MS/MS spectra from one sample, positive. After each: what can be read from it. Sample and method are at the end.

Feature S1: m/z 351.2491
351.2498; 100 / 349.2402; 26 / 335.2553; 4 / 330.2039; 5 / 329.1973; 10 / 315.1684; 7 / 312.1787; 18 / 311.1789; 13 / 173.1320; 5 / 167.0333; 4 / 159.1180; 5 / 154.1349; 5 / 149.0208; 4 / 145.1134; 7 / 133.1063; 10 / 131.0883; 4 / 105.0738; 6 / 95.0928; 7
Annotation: Best ion formula, uncertain: C19H36NaO4+. Another ion of the same compound would help confirm this. RT = 6.7 min

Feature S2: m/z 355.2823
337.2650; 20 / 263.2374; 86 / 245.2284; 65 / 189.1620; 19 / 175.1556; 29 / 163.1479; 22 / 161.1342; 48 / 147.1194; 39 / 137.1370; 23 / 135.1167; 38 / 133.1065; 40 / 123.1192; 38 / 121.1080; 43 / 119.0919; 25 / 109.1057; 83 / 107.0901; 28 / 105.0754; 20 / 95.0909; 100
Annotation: The ion is C21H39O4+. Much of the strong signal is not assigned to this ion. RT = 6.9 min

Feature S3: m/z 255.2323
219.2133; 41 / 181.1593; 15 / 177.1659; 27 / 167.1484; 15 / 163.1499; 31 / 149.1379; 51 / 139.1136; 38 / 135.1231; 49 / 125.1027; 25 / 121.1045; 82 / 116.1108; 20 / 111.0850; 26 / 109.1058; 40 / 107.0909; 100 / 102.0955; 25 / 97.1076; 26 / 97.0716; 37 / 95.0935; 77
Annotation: The ion is C16H31O2+. A better scan would help confirm this. Much of the strong signal is not assigned to this ion. RT = 7.0 min

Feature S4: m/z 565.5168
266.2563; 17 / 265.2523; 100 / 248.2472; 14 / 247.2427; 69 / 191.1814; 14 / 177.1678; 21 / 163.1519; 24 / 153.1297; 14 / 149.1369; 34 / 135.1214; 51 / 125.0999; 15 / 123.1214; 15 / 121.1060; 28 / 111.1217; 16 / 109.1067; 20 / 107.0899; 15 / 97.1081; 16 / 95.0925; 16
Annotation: The ion is C36H69O4+. A better scan would help confirm this. Much of the strong signal is not assigned to this ion. RT = 7.6 min

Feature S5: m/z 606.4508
606.4498; 10 precursor / 327.2273; 8 C15H36O5P+ / 185.0794; 4 / 184.0767; 100 C12H10NO+ / 125.0046; 4 / 104.1135; 20
Annotation: Tentatively the lipid PC O-24:1 (C32H64NO7P, [M+H]+). A better scan would help confirm this. RT = 7.6 min

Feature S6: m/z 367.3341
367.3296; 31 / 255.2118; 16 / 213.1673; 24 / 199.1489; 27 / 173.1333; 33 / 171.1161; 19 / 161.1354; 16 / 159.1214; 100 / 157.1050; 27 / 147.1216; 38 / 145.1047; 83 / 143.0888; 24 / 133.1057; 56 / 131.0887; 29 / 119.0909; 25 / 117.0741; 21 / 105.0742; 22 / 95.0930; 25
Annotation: Best ion formula, uncertain: C27H43+. Much of the strong signal is not assigned to this ion. RT = 7.8 min

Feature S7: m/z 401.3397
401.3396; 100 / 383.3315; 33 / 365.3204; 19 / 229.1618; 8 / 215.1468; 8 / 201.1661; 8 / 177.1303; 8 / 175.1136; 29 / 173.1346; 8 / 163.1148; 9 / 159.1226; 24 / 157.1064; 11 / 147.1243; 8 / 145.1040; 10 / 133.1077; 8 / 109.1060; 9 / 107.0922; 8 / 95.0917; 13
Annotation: The ion is C27H45O2+. RT = 8.0 min

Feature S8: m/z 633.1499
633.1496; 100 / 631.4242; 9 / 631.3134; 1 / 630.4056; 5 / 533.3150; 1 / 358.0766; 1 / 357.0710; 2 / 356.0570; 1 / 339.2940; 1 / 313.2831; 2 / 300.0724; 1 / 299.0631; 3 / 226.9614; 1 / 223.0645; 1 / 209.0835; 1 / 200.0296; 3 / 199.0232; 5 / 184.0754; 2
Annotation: Likely siloxane background ion. A better scan would help confirm this. RT = 8.1 min

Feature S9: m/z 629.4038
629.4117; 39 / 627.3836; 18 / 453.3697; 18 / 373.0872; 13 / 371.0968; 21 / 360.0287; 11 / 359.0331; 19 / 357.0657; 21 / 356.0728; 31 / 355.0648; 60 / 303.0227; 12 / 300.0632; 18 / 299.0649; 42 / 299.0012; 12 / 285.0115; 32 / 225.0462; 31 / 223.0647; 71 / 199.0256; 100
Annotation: Likely siloxane background ion. RT = 8.1 min

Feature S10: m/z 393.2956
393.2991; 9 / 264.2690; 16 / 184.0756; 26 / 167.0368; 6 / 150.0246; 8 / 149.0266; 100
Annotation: Best ion formula, uncertain: C22H42NaO4+. A better scan would help confirm this. Much of the strong signal is not assigned to this ion. RT = 8.2 min

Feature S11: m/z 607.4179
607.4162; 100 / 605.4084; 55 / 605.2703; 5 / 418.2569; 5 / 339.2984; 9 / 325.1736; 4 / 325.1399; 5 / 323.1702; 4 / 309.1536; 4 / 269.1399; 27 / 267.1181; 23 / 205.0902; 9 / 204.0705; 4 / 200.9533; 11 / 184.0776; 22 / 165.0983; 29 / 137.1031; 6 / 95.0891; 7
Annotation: Best ion formula, uncertain: C35H59O8+. A better scan would help confirm this. RT = 8.2 min

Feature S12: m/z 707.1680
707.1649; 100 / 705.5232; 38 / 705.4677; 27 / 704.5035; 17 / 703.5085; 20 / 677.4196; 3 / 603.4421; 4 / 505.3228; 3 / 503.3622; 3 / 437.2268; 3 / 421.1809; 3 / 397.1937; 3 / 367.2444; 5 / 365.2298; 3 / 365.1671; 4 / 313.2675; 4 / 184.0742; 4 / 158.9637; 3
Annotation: Likely siloxane background ion. A better scan would help confirm this. RT = 8.6 min

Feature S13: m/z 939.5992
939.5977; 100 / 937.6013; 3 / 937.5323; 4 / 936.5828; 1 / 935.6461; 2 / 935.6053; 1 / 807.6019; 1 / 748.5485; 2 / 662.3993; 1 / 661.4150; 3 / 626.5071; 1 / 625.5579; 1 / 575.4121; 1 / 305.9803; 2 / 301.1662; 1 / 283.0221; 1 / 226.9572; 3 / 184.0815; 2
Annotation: Best ion formula, uncertain: C51H88O13P+. A better scan would help confirm this. RT = 8.6 min

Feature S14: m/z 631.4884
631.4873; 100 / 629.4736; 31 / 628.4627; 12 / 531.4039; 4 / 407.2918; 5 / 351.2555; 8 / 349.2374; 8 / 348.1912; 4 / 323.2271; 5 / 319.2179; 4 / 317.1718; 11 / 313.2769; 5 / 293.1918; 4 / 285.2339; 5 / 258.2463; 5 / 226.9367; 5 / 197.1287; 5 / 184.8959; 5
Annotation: The ion is C37H68NaO6+. A better scan would help confirm this. RT = 8.8 min

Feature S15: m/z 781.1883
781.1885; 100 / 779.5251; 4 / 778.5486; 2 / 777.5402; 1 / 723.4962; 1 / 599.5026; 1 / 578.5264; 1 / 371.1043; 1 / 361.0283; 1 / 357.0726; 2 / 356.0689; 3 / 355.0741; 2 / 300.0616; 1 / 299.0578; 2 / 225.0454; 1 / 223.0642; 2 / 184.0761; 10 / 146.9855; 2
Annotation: Likely siloxane background ion. A better scan would help confirm this. RT = 8.9 min

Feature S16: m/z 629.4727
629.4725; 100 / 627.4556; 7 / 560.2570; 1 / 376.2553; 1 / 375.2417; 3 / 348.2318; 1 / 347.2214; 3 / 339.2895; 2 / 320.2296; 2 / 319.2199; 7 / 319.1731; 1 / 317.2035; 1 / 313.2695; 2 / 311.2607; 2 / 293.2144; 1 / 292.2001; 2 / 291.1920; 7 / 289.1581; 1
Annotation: The ion is C37H66NaO6+. A better scan would help confirm this. RT = 8.9 min

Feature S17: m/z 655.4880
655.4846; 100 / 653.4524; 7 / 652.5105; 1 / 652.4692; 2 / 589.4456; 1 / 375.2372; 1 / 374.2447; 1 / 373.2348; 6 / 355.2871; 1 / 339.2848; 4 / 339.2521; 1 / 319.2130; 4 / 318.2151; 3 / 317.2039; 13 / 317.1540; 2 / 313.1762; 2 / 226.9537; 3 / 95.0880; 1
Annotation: Best ion formula, uncertain: C39H68NaO6+. Another ion of the same compound would help confirm this. RT = 9.1 min

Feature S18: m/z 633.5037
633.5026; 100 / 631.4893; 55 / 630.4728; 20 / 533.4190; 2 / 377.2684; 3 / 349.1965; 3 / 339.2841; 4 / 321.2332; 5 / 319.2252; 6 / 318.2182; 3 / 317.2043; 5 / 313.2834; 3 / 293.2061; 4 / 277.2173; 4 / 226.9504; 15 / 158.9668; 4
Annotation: The ion is C39H69O6+. A better scan would help confirm this. RT = 9.1 min

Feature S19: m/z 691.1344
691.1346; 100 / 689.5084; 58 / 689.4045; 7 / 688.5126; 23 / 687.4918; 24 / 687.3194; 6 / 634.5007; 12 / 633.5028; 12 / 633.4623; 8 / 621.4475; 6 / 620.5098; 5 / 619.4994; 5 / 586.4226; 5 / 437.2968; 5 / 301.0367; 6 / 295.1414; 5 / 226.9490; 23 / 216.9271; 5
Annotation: Likely inorganic or metal-containing ion. A better scan would help confirm this. RT = 9.1 min

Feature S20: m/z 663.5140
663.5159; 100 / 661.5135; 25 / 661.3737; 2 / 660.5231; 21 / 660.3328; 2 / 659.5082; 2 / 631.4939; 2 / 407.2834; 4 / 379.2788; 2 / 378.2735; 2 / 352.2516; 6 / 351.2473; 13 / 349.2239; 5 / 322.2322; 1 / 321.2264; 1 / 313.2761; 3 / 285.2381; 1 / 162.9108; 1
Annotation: Best ion formula, uncertain: C38H72NaO7+. A better scan would help confirm this. RT = 9.2 min

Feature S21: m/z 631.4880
631.4882; 100 precursor / 629.4711; 7 / 629.4264; 3 / 403.2857; 1 / 377.2619; 2 C21H38NaO4+ / 375.2473; 2 C21H36NaO4+ / 347.2553; 4 / 345.2082; 1 / 322.2392; 2 / 321.2392; 5 / 320.2367; 1 / 319.2258; 6 / 317.2079; 2 / 313.2706; 2 C19H37O3+ / 293.2068; 2 C16H30NaO3+ / 286.2497; 1 / 285.2439; 1 C17H33O3+ / 95.0909; 1
Annotation: The ion is C37H68NaO6+. Class: Glycerolipids. A better scan would help confirm this. RT = 9.2 min

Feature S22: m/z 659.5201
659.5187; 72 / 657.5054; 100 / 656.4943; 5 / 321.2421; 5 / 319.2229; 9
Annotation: The ion is C39H72NaO6+. RT = 9.2 min

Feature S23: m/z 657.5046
657.5051; 100 precursor / 655.4920; 9 / 655.3997; 1 / 404.2843; 1 / 403.2656; 1 / 376.2531; 1 / 375.2485; 7 C21H36NaO4+ / 373.2332; 1 C21H34NaO4+ / 347.2617; 2 / 347.2366; 1 / 339.2906; 2 C21H39O3+ / 339.2728; 2 / 321.2447; 2 C20H33O3+ / 321.2268; 2 C16H33O6+ / 320.2244; 4 / 319.2263; 14 / 317.2090; 3 / 311.2638; 1
Annotation: Best ion formula, uncertain: C39H70NaO6+. RT = 9.2 min

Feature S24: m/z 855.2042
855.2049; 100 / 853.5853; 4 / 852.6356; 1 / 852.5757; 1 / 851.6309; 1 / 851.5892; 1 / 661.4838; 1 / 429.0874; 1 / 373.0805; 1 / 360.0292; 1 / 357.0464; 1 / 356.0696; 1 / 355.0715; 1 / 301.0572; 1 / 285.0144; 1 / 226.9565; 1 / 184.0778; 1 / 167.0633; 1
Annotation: Best ion formula, uncertain: C42H40NaO18+. A better scan would help confirm this. RT = 9.3 min

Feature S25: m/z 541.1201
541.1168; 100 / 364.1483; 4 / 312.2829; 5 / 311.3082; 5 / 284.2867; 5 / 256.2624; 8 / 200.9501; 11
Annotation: Likely siloxane background ion. A better scan would help confirm this. RT = 9.3 min

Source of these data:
Source given for the study: animalia
Mass spectrometer: maXis
Preparation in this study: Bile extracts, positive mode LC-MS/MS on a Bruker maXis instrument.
Material: bile
Method: positive mode LC-MS/MS, maXis
Project: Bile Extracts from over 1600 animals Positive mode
Keywords: Bile Acids, Animals, Bile Salts
